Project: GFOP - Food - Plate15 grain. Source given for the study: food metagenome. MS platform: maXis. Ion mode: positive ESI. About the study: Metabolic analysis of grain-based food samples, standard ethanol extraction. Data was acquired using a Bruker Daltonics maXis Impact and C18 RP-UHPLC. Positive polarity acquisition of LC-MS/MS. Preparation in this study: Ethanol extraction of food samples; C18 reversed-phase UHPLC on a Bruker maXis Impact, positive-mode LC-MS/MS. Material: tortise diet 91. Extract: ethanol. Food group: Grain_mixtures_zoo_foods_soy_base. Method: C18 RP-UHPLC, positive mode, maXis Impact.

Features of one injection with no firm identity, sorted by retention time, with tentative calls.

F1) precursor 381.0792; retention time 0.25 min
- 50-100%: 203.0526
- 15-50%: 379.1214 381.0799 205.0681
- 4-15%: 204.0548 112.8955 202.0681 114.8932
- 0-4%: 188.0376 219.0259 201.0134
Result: Ion formula C15H18NaO10+; adduct and structure open. This scan alone may not settle the call.
Assigned peaks: m/z 203.0526 C6H12NaO6+ (C9H6O4 lost); m/z 381.0799 C15H18NaO10+ (precursor)

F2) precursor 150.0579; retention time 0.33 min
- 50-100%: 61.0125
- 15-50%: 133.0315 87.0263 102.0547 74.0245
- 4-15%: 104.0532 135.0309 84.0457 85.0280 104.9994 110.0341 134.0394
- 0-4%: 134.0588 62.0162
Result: Methionine, CSCCC(N)C(=O)O; C5H11NO2S, [M+H]+. No standard was run. Some main peaks are unassigned, so the spectrum may be mixed.

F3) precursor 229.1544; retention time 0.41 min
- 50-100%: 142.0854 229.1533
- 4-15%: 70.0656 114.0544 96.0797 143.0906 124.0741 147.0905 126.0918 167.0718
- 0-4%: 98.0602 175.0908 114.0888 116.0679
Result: Tentatively Tmap, CC(C(=O)N1CCCC1C(=O)[O-])[N+](C)(C)C (C11H21N2O3, [M]+).
Assigned peaks: m/z 70.0656 C4H8N+ (C7H13NO3 lost); m/z 96.0797 C6H10N+ (C5H11NO3 lost); m/z 114.0544 C5H8NO2+ (C6H13NO lost); m/z 126.0918 C7H12NO+ (C4H9NO2 lost); m/z 142.0854 C7H12NO2+ (C4H9NO lost); m/z 147.0905 C9H11N2+ (C2H10O3 lost); m/z 229.1533 C11H21N2O3+ (precursor)
Structure candidates, most likely first: Tmap, CC(C(=O)N1CCCC1C(=O)[O-])[N+](C)(C)C as [M]+ (67%); C[N+](C)(C)CCC(=O)N1CCCC1C(=O)O as [M]+ (in silico) (3%); other (30%)

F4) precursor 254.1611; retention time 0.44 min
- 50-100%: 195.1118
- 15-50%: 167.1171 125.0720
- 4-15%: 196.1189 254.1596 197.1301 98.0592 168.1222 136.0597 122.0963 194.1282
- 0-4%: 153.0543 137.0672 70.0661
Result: Tentatively Verpacamide A, NC(N)=NCCCC1NC(=O)C2CCCN2C1=O or a related isomer (C11H19N5O2, [M+H]+). Likely class: Carboxylic acids and derivatives.
Assigned peaks: m/z 98.0592 C5H8NO+ (C6H12N4O lost); m/z 122.0963 C8H12N+ (C3H8N4O2 lost); m/z 167.1171 C9H15N2O+ (C2H5N3O lost); m/z 194.1282 C10H16N3O+ (CH4N2O lost); m/z 195.1118 C10H15N2O2+ (CH5N3 lost); m/z 196.1189 C8H14N5O+ (C3H6O lost); m/z 254.1596 C11H20N5O2+ (precursor)
Structure candidates for C11H19N5O2 [M+H]+, most likely first: Verpacamide A, NC(N)=NCCCC1NC(=O)C2CCCN2C1=O (68%); other (32%)

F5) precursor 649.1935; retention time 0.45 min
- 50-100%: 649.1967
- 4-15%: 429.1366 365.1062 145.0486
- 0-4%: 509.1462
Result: Ion C25H38NaO18+, likely [M+Na]+ of C25H38O18; structure open.
Assigned peaks: m/z 145.0486 C6H9O4+; m/z 649.1967 C25H38NaO18+ (precursor)
Structure candidates for C25H38O18 [M+Na]+, most likely first: COc1cc(O)ccc1OC1OC(COC2OC(COC3OC(CO)C(O)C(O)C3O)C(O)C(O)C2O)C(O)C(O)C1O (40%); other (60%)

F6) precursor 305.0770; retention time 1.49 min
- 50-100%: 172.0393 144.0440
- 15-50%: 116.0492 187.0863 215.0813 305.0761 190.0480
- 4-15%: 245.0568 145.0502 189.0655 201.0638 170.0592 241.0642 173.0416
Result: Tentatively 2-(2-oxo-1,2-dihydroquinoline-4-carboxamido)succinic acid, O=C(O)CC(NC(=O)c1cc(O)nc2ccccc12)C(=O)O or a related isomer (C14H12N2O6, [M+H]+). Likely class: Carboxylic acids and derivatives.
Assigned peaks: m/z 116.0492 C8H6N+ (C6H7NO6 lost); m/z 144.0440 C9H6NO+ (C5H7NO5 lost); m/z 170.0592 C11H8NO+ (C3H5NO5 lost); m/z 172.0393 C10H6NO2+ (C4H7NO4 lost); m/z 187.0863 C11H11N2O+ (C3H2O5 lost); m/z 189.0655 C10H9N2O2+ (C4H4O4 lost); m/z 215.0813 C12H11N2O2+ (C2H2O4 lost); m/z 245.0568 C12H9N2O4+ (C2H4O2 lost); m/z 305.0761 C14H13N2O6+ (precursor)
Structure candidates for C14H12N2O6 [M+H]+, most likely first: 2-(2-oxo-1,2-dihydroquinoline-4-carboxamido)succinic acid, O=C(O)CC(NC(=O)c1cc(O)nc2ccccc12)C(=O)O (30%); other (70%)

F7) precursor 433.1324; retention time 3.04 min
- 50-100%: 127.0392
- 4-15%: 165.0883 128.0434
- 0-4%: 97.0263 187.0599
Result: Tentative composition C18H25O12+.
Assigned peaks: m/z 127.0392 C6H7O3+
Structure candidates for C18H24O12 [M+H]+, most likely first: Licoagroside B, Cc1occc(=O)c1OC1OC(COC(=O)CC(C)(O)CC(=O)O)C(O)C(O)C1O (17%); other (83%)

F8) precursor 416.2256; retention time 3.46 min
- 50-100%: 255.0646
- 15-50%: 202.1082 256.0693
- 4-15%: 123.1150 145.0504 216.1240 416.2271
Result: Tentative composition C20H34NO8+. This scan alone may not settle the call. Some main peaks are unassigned, so the spectrum may be mixed.
